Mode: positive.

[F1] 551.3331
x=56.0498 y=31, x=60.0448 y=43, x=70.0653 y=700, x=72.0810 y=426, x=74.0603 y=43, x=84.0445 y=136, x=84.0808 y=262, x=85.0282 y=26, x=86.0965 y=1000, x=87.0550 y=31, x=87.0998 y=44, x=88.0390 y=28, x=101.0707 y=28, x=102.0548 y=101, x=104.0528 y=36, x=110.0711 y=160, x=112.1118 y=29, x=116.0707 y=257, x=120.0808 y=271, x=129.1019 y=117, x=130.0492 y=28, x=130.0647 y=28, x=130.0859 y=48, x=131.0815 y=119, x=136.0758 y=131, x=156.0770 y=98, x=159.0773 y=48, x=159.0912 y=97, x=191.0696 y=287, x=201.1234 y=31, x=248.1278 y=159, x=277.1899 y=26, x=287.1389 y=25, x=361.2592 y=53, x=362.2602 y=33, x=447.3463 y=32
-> Fragments with one fitting formula: 159.0912 C10H11N2+, 116.0707 C5H10NO2+, 102.0548 C4H8NO2+, 86.0965 C5H12N+, 84.0808 C5H10N+, 84.0445 C4H6NO+, 72.0810 C4H10N+, 70.0653 C4H8N+. Commonly read as 86.0965 (leucine or isoleucine immonium), 84.0808 (lysine or pipecolate immonium), 70.0653 (proline immonium), though other structures fit. Candidate ion formulas, none certain: C29H47N2O8+, score 0.15. tR 160 s.

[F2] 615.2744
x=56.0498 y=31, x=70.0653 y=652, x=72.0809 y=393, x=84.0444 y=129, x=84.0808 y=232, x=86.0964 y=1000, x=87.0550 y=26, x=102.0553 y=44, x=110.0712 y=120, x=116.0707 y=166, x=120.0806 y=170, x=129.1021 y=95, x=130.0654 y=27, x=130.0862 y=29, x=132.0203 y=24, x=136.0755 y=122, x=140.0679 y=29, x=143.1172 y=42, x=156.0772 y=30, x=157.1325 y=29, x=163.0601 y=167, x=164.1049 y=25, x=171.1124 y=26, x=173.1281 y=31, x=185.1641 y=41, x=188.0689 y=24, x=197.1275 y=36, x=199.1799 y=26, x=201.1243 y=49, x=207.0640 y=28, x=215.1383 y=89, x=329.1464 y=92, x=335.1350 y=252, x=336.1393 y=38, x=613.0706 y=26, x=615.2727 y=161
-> Fragments with one fitting formula: 116.0707 C5H10NO2+, 86.0964 C5H12N+, 84.0808 C5H10N+, 84.0444 C4H6NO+, 72.0809 C4H10N+, 70.0653 C4H8N+. Commonly read as 86.0964 (leucine or isoleucine immonium), 84.0808 (lysine or pipecolate immonium), 70.0653 (proline immonium), though other structures fit. tR 166 s.

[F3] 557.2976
x=56.0500 y=46 "C3H6N+", x=70.0654 y=627 "C4H8N+", x=72.0810 y=431 "C4H10N+", x=74.0602 y=40, x=79.0541 y=23, x=84.0444 y=96 "C4H6NO+", x=84.0808 y=215 "C5H10N+", x=85.0280 y=25, x=86.0965 y=1000 "C5H12N+", x=87.1000 y=43, x=88.0393 y=36, x=97.0645 y=24, x=102.0548 y=44 "C4H8NO2+", x=110.0713 y=125 "C5H8N3+", x=116.0705 y=142 "C5H10NO2+", x=118.0859 y=28, x=120.0806 y=325, x=129.1021 y=92 "C6H13N2O+", x=130.0859 y=41 "C6H12NO2+", x=132.1015 y=30, x=136.0753 y=122 "C8H10NO+", x=140.0680 y=55 "C5H11NNaO2+", x=143.1180 y=26, x=155.0823 y=31, x=157.1337 y=97 "C8H17N2O+", x=159.0914 y=94 "C10H11N2+", x=166.0868 y=33, x=171.1127 y=26, x=185.1286 y=45, x=187.1436 y=54 "C9H19N2O2+", x=201.1238 y=37, x=215.1388 y=110, x=228.9297 y=25, x=229.1554 y=45, x=338.3169 y=22, x=557.2929 y=249 "C27H42N4NaO7+ precursor"
-> Ion formula probably C27H42N4NaO7+. This ion alone may not settle the call. Confidence 0.85. tR 176 s.

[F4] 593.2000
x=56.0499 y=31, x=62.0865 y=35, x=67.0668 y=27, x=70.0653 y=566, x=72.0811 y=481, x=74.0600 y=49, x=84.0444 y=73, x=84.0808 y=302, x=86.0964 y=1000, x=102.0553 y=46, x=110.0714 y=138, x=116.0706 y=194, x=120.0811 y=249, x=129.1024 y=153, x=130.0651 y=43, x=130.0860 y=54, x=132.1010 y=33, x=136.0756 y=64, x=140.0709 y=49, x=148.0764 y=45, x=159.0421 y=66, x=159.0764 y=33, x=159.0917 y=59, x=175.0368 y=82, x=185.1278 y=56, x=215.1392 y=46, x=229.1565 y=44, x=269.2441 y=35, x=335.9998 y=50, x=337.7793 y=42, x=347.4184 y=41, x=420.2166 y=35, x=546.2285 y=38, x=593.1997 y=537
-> Fragments with one fitting formula: 116.0706 C5H10NO2+, 86.0964 C5H12N+, 84.0808 C5H10N+, 84.0444 C4H6NO+, 72.0811 C4H10N+, 70.0653 C4H8N+. Commonly read as 86.0964 (leucine or isoleucine immonium), 84.0808 (lysine or pipecolate immonium), 70.0653 (proline immonium), though other structures fit. tR 177 s.

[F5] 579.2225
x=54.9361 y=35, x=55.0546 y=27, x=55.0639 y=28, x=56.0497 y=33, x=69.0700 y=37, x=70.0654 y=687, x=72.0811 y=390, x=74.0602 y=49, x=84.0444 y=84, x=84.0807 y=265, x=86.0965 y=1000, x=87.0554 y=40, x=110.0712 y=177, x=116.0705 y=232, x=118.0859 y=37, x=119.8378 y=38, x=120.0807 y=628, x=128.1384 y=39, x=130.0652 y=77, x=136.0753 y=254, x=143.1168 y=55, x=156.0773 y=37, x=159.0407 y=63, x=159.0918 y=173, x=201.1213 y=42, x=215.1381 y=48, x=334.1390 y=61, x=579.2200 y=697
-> Fragments with one fitting formula: 130.0652 C9H8N+, 116.0705 C5H10NO2+, 86.0965 C5H12N+, 84.0807 C5H10N+, 84.0444 C4H6NO+, 72.0811 C4H10N+, 70.0654 C4H8N+. Commonly read as 86.0965 (leucine or isoleucine immonium), 84.0807 (lysine or pipecolate immonium), 70.0654 (proline immonium), though other structures fit. tR 181 s.

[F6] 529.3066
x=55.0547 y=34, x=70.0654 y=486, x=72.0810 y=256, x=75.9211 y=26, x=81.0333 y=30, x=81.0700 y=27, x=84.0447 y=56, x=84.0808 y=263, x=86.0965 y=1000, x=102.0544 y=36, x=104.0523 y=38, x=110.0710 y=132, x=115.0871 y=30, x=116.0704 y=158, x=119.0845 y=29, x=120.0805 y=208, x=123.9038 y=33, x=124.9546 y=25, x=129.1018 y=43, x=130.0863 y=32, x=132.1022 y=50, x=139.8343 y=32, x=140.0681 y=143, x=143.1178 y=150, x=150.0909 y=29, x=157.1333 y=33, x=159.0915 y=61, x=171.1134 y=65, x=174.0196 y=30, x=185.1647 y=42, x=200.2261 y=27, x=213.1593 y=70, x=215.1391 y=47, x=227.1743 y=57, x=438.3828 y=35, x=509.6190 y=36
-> Fragments with one fitting formula: 116.0704 C5H10NO2+, 86.0965 C5H12N+, 84.0808 C5H10N+, 84.0447 C4H6NO+, 72.0810 C4H10N+, 70.0654 C4H8N+. Commonly read as 86.0965 (leucine or isoleucine immonium), 84.0808 (lysine or pipecolate immonium), 70.0654 (proline immonium), though other structures fit. tR 184 s.

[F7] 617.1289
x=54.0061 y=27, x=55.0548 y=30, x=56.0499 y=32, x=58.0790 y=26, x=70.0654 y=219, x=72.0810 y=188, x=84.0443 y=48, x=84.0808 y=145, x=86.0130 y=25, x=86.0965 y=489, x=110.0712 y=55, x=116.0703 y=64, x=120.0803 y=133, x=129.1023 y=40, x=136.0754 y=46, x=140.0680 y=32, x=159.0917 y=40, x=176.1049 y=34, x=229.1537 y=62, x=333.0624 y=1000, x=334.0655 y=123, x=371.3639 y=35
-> Fragments with one fitting formula: 116.0703 C5H10NO2+, 86.0965 C5H12N+, 84.0808 C5H10N+, 72.0810 C4H10N+, 70.0654 C4H8N+. Commonly read as 86.0965 (leucine or isoleucine immonium), 70.0654 (proline immonium), though other structures fit. tR 191 s.

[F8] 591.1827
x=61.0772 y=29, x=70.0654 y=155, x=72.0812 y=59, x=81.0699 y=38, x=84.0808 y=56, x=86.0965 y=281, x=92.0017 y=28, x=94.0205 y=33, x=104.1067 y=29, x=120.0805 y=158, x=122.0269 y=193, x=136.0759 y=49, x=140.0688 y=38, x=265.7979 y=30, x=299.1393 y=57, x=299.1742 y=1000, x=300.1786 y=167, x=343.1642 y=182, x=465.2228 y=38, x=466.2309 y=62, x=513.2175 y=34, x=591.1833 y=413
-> Fragments with one fitting formula: 86.0965 C5H12N+, 84.0808 C5H10N+, 72.0812 C4H10N+, 70.0654 C4H8N+. Commonly read as 86.0965 (leucine or isoleucine immonium), 70.0654 (proline immonium), though other structures fit. tR 202 s.

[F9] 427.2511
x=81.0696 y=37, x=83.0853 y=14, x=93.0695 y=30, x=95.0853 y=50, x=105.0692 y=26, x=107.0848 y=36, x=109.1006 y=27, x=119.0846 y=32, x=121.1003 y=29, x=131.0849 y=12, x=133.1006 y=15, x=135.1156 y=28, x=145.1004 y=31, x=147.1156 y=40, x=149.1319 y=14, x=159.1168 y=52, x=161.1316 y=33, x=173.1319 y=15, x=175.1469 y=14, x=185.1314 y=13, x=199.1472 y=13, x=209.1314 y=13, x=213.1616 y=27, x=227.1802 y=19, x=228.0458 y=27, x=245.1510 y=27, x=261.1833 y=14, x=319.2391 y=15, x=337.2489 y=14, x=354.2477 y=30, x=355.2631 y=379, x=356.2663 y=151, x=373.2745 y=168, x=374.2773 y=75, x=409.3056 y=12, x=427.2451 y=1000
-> Fragments with one fitting formula: 159.1168 C12H15+, 109.1006 C8H13+, 105.0692 C8H9+, 95.0853 C7H11+, 93.0695 C7H9+, 81.0696 C6H9+. tR 226 s.

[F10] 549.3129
x=70.0654 y=77 "C4H8N+", x=81.0700 y=107 "C6H9+", x=86.0962 y=69 "C5H12N+", x=93.0697 y=62 "C7H9+", x=95.0854 y=158 "C7H11+", x=107.0850 y=74 "C8H11+", x=109.1010 y=265 "C8H13+", x=121.1014 y=64 "C9H13+", x=127.1115 y=89 "C8H15O+", x=133.1015 y=68 "C10H13+", x=135.1164 y=82 "C10H15+", x=145.1010 y=205 "C11H13+", x=147.1168 y=82 "C11H15+", x=157.1013 y=72 "C12H13+", x=159.1170 y=178 "C12H15+", x=173.1323 y=92 "C13H17+", x=175.1485 y=62 "C13H19+", x=201.1633 y=72 "C15H21+", x=211.1478 y=62 "C16H19+", x=213.1635 y=104 "C16H21+", x=215.1799 y=77 "C16H23+", x=253.1947 y=66 "C19H25+", x=255.2101 y=57 "C19H27+", x=355.2630 y=72, x=363.3048 y=102, x=379.3000 y=60, x=381.3159 y=1000, x=397.3091 y=187 "C25H42NaO2+ (C2H4N2O6 lost)", x=398.3112 y=59, x=399.3254 y=839 "C25H44NaO2+ (C2H2N2O6 lost)", x=415.3194 y=58, x=417.2760 y=94 "C24H37N2O4+ (C3H9NaO4 lost)", x=417.3358 y=625 "C25H46NaO3+ (C2N2O5 lost)", x=459.2845 y=621, x=460.2839 y=244 "C27H40O6+•", x=549.3156 y=345 "C27H46N2NaO8+ precursor"
-> Ion formula probably C27H46N2NaO8+. This ion alone may not settle the call. Confidence 0.71. tR 229 s.

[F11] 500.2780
x=57.0340 y=45 "C3H5O+", x=59.0496 y=588 "C3H7O+", x=74.0969 y=15, x=81.0703 y=19, x=93.0699 y=18, x=95.0857 y=51 "C7H11+", x=107.0855 y=19, x=109.1013 y=43 "C8H13+", x=115.0754 y=14, x=117.0910 y=220 "C6H13O2+", x=118.0861 y=93 "C5H12NO2+", x=119.0857 y=14, x=121.1012 y=23, x=133.1010 y=24 "C10H13+", x=135.1168 y=15, x=140.0677 y=110 "C5H11NNaO2+", x=142.0263 y=57 "C7H5NNaO+", x=145.1017 y=14, x=147.1170 y=21, x=149.0966 y=22, x=159.1170 y=42 "C12H15+", x=161.1325 y=46 "C12H17+", x=171.1172 y=14, x=173.1325 y=39 "C13H17+", x=175.1328 y=67 "C9H19O3+", x=175.1478 y=39 "C13H19+", x=183.1157 y=14, x=185.1320 y=16, x=187.1482 y=18, x=201.1288 y=15, x=201.1635 y=42 "C15H21+", x=233.1743 y=14, x=437.3022 y=17, x=447.3489 y=32, x=465.2987 y=15, x=500.2796 y=1000 "C27H43NNaO4S+ precursor"
-> Ion formula probably C27H43NNaO4S+. This ion alone may not settle the call. Confidence 0.67. tR 238 s.

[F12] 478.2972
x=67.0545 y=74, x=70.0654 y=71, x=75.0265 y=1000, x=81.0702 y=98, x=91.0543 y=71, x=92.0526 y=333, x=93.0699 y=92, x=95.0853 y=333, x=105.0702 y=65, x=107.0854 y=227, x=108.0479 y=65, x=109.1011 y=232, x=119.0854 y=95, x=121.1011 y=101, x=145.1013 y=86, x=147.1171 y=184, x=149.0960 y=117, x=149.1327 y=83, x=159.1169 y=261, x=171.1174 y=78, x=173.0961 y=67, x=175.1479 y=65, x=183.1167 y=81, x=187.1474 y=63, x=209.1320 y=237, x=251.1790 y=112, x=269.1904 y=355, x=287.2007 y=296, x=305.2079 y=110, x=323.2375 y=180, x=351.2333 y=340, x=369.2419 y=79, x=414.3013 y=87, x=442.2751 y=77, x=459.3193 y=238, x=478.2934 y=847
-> Candidate ion formulas, none certain: C27H44NO4S+, score 0.64. Under C27H44NO4S+: main product ions: 442.2751 C27H40NO2S+, 369.2419 C24H33O3+, 323.2375 C23H31O+, 287.2007 C19H27O2+, 269.1904 C19H25O+, 251.1790 C19H23+, 209.1320 C16H17+, 187.1474 C14H19+, 183.1167 C14H15+, 175.1479 C13H19+, 173.0961 C12H13O+, 171.1174 C13H15+, 159.1169 C12H15+, 149.1327 C11H17+, 149.0960 C10H13O+, 147.1171 C11H15+, 145.1013 C11H13+, 121.1011 C9H13+, 119.0854 C9H11+, 109.1011 C8H13+, 108.0479 C3H10NOS+, 107.0854 C8H11+, 105.0702 C8H9+, 95.0853 C7H11+, 93.0699 C7H9+, 92.0526 C3H10NS+, 91.0543 C7H7+, 81.0702 C6H9+, 75.0265 C3H7S+, 70.0654 C4H8N+, 67.0545 C5H7+. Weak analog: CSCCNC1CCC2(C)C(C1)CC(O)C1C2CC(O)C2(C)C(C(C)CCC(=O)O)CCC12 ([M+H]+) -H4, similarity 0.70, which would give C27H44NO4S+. tR 241 s.

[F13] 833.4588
x=78.9935 y=31, x=89.0098 y=29, x=193.0500 y=48 "C10H9O4+", x=240.1382 y=40, x=337.2535 y=139 "C24H33O+", x=353.2472 y=54, x=355.2631 y=1000, x=371.2583 y=61 "C24H35O3+", x=373.2735 y=700, x=426.3204 y=176, x=588.4658 y=34, x=642.1184 y=45, x=763.3425 y=38, x=833.4609 y=65 "C43H70NaO14+ precursor"
-> C43H70NaO14+; most likely C43H70O14 as [M+Na]+. No structure assigned. This ion alone may not settle the call. Confidence 0.81. tR 259 s.

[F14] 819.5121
x=57.0096 y=46, x=115.9124 y=50, x=156.1067 y=57, x=183.0321 y=53, x=188.0798 y=53, x=188.9100 y=49, x=192.0861 y=61, x=429.2377 y=1000 "C24H38KO4+", x=430.2412 y=334, x=447.2406 y=397 "C25H35O7+", x=448.2414 y=63, x=465.2500 y=83 "C25H37O8+", x=681.2894 y=59
-> Ion formula probably C48H76KO8+. This ion alone may not settle the call. Confidence 0.57. tR 284 s.

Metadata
Organism or sample type: Mus musculus
Instrument: Q Exactive
Study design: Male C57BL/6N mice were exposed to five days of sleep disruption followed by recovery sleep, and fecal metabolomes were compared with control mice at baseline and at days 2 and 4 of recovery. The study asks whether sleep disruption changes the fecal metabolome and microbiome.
Method: C18 UHPLC, Q Exactive, positive mode
Strain: C57BL/6N
Material: feces
Study: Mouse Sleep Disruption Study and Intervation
